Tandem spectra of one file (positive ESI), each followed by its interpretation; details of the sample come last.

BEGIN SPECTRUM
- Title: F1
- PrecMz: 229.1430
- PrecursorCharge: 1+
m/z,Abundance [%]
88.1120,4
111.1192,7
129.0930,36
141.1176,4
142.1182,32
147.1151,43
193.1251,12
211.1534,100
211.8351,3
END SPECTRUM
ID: Ion formula probably C12H21O4+. A better scan would help confirm this. Much of the strong signal is not assigned to this ion. Retention time: 3.4 min.

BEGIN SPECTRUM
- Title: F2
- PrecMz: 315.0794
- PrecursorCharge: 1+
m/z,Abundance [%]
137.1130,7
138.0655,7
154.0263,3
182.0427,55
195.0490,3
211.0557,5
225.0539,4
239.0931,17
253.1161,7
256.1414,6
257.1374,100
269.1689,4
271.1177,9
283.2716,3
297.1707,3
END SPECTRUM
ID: Ion formula probably C10H16N2NaO8+. A better scan would help confirm this. Much of the strong signal is not assigned to this ion. Retention time: 3.4 min.

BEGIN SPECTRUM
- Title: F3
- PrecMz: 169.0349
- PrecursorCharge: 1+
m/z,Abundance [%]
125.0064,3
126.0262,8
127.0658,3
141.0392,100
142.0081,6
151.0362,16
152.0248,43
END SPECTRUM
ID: Likely Uric acid, O=c1[nH]c(=O)c2[nH]c(O)nc2[nH]1 (C5H4N4O3, [M+H]+). Retention time: 3.4 min.
Chance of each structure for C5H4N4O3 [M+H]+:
- Uric acid, O=c1[nH]c(=O)c2[nH]c(O)nc2[nH]1, p=0.87
- something else, p=0.13
Assigned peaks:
- 141.0392 = C4H5N4O2+

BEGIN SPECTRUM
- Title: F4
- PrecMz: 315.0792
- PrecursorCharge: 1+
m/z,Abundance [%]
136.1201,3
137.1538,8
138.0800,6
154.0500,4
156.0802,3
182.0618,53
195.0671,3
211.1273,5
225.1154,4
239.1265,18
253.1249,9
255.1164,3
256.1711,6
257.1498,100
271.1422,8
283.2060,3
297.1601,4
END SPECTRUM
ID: Ion formula probably C10H16N2NaO8+. A better scan would help confirm this. Much of the strong signal is not assigned to this ion. Retention time: 3.4 min.

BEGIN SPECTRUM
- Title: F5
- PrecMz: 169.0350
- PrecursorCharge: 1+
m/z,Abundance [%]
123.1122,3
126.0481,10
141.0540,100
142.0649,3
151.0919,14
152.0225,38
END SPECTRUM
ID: The ion is C5H5N4O3+. A better scan would help confirm this. Much of the strong signal is not assigned to this ion. Retention time: 3.5 min.

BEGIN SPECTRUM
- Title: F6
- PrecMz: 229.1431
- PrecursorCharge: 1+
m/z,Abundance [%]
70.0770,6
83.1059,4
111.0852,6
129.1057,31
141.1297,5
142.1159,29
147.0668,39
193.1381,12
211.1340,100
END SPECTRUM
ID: Ion formula probably C12H21O4+. A better scan would help confirm this. Much of the strong signal is not assigned to this ion. Retention time: 3.5 min.

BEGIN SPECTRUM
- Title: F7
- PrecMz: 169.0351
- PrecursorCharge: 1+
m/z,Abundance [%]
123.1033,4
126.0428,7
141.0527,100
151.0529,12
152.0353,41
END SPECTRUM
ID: The ion is C5H5N4O3+. A better scan would help confirm this. Much of the strong signal is not assigned to this ion. Retention time: 3.5 min.

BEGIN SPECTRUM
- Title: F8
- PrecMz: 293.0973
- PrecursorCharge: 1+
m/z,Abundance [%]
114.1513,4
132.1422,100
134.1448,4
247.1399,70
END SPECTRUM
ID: Ion formula probably C10H17N2O8+. This ion alone may not settle the call. Much of the strong signal is not assigned to this ion. Retention time: 3.5 min.

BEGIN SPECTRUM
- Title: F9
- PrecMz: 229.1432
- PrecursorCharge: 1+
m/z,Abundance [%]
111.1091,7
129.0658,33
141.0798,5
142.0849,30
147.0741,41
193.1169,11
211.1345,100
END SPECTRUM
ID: Ion formula probably C12H21O4+. A better scan would help confirm this. Much of the strong signal is not assigned to this ion. Retention time: 3.5 min.

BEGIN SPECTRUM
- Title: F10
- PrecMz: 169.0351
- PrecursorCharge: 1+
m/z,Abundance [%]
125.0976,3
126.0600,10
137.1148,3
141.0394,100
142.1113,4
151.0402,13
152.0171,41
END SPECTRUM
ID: Likely Uric acid, O=c1[nH]c(=O)c2[nH]c(O)nc2[nH]1 (C5H4N4O3, [M+H]+). A better scan would help confirm this. Retention time: 3.5 min.
Chance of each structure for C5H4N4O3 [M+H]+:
- Uric acid, O=c1[nH]c(=O)c2[nH]c(O)nc2[nH]1, p=0.77
- something else, p=0.23
Assigned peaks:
- 141.0394 = C4H5N4O2+

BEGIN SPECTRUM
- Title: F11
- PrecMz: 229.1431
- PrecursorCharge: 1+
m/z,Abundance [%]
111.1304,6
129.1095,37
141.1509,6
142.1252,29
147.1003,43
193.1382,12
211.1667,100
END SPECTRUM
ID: The ion is C12H21O4+. A better scan would help confirm this. Much of the strong signal is not assigned to this ion. Retention time: 3.5 min.

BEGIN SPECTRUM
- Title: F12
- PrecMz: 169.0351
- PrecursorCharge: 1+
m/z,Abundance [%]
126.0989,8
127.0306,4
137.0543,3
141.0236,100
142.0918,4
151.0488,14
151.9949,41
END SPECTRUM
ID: The ion is C5H5N4O3+. A better scan would help confirm this. Much of the strong signal is not assigned to this ion. Retention time: 3.5 min.

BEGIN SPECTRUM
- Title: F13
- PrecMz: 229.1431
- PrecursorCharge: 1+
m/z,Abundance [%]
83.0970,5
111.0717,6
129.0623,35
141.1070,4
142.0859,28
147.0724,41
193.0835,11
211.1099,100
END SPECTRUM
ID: Ion formula probably C12H21O4+. A better scan would help confirm this. Much of the strong signal is not assigned to this ion. Retention time: 3.5 min.

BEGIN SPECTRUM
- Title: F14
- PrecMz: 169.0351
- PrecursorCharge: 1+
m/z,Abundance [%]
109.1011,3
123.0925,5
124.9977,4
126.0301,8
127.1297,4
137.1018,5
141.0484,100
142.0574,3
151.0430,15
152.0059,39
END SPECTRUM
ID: Ion formula probably C5H5N4O3+. Much of the strong signal is not assigned to this ion. Retention time: 3.5 min.

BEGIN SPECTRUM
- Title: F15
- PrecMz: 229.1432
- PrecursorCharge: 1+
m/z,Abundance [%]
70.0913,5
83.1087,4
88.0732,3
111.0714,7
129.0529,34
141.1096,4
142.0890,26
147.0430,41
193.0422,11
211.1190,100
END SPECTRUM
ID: The ion is C12H21O4+. A better scan would help confirm this. Much of the strong signal is not assigned to this ion. Retention time: 3.5 min.

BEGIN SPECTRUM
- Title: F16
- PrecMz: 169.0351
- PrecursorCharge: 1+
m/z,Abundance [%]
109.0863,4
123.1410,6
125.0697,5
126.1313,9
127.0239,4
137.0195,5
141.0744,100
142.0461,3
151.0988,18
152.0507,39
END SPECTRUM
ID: The ion is C5H5N4O3+. A better scan would help confirm this. Much of the strong signal is not assigned to this ion. Retention time: 3.5 min.

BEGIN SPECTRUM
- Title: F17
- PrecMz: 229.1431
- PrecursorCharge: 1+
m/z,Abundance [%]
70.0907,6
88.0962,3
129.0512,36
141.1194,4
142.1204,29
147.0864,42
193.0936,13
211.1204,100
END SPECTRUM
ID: Ion formula probably C12H21O4+. A better scan would help confirm this. Much of the strong signal is not assigned to this ion. Retention time: 3.6 min.

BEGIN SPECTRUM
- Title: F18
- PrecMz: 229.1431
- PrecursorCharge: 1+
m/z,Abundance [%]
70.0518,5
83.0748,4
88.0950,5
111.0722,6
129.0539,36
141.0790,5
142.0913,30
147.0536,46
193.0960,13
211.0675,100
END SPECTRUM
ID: The ion is C12H21O4+. A better scan would help confirm this. Much of the strong signal is not assigned to this ion. Retention time: 3.6 min.

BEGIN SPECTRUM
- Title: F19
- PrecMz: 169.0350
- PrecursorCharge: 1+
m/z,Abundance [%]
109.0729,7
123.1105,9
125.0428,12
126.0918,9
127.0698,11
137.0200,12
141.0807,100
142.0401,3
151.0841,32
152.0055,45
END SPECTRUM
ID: Ion formula probably C5H5N4O3+. A better scan would help confirm this. Much of the strong signal is not assigned to this ion. Retention time: 3.6 min.

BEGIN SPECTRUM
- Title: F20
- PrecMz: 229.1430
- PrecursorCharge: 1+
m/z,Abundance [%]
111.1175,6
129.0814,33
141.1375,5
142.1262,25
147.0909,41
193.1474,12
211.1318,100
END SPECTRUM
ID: Ion formula probably C12H21O4+. A better scan would help confirm this. Much of the strong signal is not assigned to this ion. Retention time: 3.6 min.

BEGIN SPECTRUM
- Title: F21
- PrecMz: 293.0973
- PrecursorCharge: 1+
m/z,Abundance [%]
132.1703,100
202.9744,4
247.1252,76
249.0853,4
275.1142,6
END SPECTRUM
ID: Likely metal adduct ion. A better scan would help confirm this. Retention time: 3.6 min.

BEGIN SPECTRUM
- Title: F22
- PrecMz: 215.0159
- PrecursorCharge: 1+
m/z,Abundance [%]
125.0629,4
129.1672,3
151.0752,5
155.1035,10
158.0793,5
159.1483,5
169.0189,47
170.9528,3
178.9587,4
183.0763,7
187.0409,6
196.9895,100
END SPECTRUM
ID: Ion formula probably C6H8NaO7+. A better scan would help confirm this. Much of the strong signal is not assigned to this ion. Retention time: 3.6 min.

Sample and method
Organism: Homo sapiens
MS platform: LTQ Orbitrap Velos (Thermo Scientific)
This injection: material: maternal plasma
Project: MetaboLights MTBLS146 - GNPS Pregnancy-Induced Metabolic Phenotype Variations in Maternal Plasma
